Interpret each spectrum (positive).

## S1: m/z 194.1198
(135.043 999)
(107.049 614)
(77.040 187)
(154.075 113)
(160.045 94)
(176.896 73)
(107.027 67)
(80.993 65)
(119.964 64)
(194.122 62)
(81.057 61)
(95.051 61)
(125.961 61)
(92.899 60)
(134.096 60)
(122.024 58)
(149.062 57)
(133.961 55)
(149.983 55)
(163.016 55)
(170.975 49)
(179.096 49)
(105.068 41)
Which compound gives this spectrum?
Fragments with one fitting formula: 107.049 C7H7O+. Eluted at 281 s.

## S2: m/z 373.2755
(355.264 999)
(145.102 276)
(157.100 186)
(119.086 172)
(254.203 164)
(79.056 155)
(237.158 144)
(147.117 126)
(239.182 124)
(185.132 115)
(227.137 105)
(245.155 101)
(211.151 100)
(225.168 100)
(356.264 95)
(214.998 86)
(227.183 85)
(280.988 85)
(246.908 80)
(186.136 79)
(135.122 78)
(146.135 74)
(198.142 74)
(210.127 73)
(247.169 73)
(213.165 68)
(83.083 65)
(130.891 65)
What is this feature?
Best ion formula, uncertain: C24H37O3+. Eluted at 291 s.
Peak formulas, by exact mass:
119.086 = C9H11+
145.102 = C11H13+
147.117 = C11H15+
157.100 = C12H13+
185.132 = C14H17+
247.169 = C16H23O2+
254.203 = C19H26+•
355.264 = C24H35O2+ (loss of H2O)

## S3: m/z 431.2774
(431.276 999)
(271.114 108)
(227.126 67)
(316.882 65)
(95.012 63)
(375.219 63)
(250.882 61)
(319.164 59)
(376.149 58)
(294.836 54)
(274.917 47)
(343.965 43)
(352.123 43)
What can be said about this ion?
Best ion formula, uncertain: C24H40NaO5+. This scan alone may not settle the call. Eluted at 291 s.

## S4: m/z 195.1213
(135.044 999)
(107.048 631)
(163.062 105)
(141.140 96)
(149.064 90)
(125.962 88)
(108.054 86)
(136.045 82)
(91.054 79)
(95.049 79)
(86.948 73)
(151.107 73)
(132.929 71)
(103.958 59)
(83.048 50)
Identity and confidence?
Composition C11H16NO2+; not identified further. The selected precursor is its M+1 isotope peak. Eluted at 325 s.

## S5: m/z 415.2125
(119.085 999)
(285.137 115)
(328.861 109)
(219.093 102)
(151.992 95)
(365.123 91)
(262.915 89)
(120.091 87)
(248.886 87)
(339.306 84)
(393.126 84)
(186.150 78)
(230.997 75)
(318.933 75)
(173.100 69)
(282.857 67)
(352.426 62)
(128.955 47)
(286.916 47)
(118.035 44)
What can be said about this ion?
Ion C24H31O6+, likely [M+H]+ of C24H30O6; structure open. This scan alone may not settle the call. Eluted at 333 s.
Structure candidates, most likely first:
COCC(Cc1ccc(OC)c(OC)c1)C(COC)Cc1cc(OC)c2c(c1)OCO2 as [M+H-H2O]+: 0.14
Dimethyldibenzylidene sorbitol, Cc1ccc(C2OC3COC(c4ccc(C)c(C)c4)OC3C(C(O)CO)O2)cc1C as [M+H]+: 0.14
not listed: 0.72
Peak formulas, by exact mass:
119.085 = C9H11+

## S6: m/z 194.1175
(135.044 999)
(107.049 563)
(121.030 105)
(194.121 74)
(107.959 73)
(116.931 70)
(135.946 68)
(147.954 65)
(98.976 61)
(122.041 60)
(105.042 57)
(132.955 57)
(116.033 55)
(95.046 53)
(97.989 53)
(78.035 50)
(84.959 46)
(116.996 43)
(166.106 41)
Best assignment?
Composition C11H16NO2+; not identified further. This scan alone may not settle the call. Eluted at 337 s.
Peak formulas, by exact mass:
107.049 = C7H7O+ (loss of C4H9NO)
135.044 = C8H7O2+ (loss of C3H9N)

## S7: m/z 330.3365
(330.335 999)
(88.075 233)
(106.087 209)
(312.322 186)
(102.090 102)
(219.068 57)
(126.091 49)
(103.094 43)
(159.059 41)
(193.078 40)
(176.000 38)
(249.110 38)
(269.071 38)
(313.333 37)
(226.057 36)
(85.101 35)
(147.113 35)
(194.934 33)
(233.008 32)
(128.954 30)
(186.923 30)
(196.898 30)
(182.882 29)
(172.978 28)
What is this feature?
Ion C20H44NO2+, likely [M+H]+ of C20H43NO2; structure open. Eluted at 345 s.

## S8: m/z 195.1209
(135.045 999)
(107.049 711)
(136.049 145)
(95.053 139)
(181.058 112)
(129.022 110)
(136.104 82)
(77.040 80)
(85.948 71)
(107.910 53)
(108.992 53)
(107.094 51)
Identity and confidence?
Composition C11H16NO2+; not identified further. The selected precursor is its M+1 isotope peak. Eluted at 352 s.

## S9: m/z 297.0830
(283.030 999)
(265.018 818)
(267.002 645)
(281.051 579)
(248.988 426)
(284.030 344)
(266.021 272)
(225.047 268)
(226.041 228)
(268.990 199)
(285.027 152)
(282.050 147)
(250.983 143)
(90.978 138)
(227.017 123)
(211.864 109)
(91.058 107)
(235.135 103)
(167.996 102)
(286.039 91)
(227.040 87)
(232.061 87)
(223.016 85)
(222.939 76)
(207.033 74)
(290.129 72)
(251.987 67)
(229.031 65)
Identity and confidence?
Reads as siloxane background ion. This scan alone may not settle the call. Eluted at 357 s.

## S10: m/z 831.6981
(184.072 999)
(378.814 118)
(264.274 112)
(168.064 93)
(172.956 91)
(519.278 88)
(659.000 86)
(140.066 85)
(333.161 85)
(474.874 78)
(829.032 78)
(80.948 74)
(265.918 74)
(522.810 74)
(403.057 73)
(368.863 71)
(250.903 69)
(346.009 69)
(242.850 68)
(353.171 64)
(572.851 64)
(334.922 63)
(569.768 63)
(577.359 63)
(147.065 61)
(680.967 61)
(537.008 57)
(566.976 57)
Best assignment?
Best ion formula, uncertain: C47H96N2O7P+. This scan alone may not settle the call. Eluted at 362 s.
Peak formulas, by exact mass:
147.065 = C6H11O4+
184.072 = C9H12O4+•

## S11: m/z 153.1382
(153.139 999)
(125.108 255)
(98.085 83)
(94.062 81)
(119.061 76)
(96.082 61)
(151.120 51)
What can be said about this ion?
Composition C9H17N2+; not identified further. Eluted at 367 s.

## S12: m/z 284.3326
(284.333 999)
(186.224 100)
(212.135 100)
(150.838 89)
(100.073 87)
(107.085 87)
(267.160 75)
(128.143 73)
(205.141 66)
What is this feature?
Best ion formula, uncertain: C19H42N+. This scan alone may not settle the call. Eluted at 369 s.

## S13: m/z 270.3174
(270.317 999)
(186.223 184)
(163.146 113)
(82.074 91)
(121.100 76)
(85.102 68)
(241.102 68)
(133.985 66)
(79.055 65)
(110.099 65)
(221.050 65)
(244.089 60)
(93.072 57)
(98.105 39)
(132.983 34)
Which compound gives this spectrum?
Composition C18H40N+; not identified further. This scan alone may not settle the call. Eluted at 370 s.

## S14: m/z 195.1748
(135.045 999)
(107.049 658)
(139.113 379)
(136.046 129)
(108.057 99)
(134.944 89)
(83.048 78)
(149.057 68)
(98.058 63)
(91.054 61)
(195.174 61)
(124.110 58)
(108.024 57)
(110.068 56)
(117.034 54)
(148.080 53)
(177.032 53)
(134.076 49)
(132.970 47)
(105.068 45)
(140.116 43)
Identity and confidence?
Ion C13H23O+, likely [M+H]+ of C13H22O; structure open. Much of the strong signal is not assigned to this ion. Eluted at 370 s.

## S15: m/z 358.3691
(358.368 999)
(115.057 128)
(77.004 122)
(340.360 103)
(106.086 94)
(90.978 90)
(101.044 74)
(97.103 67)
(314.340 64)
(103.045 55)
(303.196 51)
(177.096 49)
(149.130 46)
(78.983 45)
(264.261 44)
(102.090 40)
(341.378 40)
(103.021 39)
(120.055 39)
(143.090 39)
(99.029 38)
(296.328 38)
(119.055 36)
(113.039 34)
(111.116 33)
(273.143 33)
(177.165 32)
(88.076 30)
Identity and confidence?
Best ion formula, uncertain: C22H48NO2+. Eluted at 375 s.

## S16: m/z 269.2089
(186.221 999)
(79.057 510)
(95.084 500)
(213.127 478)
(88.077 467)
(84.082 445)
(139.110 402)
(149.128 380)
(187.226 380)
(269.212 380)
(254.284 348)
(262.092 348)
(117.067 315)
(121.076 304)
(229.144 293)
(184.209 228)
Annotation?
Unknown. Eluted at 378 s.

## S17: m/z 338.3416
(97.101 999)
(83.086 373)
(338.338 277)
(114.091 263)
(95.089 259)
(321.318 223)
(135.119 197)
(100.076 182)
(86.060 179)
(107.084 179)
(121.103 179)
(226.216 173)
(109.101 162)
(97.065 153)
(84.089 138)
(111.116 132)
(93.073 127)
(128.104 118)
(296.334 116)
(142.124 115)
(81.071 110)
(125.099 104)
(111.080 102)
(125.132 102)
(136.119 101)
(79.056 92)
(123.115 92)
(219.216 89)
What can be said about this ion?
A weak lead: FA 22:1 amide, C22H43NO, [M+H]+. This scan alone may not settle the call. Eluted at 380 s.
Peak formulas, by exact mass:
83.086 = C6H11+
86.060 = C4H8NO+
97.065 = C6H9O+
97.101 = C7H13+
100.076 = C5H10NO+
109.101 = C8H13+
111.080 = C7H11O+
114.091 = C6H12NO+
125.132 = C9H17+
226.216 = C14H28NO+

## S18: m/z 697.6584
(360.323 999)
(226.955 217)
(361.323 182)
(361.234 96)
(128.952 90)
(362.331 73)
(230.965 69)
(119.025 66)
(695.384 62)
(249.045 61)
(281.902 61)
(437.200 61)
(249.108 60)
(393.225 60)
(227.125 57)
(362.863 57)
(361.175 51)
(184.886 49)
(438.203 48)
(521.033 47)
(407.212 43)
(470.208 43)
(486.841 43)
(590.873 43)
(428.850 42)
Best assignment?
Composition C44H86N2NaO2+; not identified further. This scan alone may not settle the call. Eluted at 384 s.
Peak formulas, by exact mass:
360.323 = C22H43NNaO+

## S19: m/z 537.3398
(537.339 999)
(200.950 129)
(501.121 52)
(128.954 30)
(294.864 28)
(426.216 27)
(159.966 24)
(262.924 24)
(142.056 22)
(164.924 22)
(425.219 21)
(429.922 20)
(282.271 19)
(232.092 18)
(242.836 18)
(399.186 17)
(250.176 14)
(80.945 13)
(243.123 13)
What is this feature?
Best ion formula, uncertain: C28H50NaO8+. This scan alone may not settle the call. Eluted at 386 s.

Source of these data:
Mass spectrometer: maXis
Method: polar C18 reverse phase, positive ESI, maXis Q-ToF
Run type: blank
Dataset: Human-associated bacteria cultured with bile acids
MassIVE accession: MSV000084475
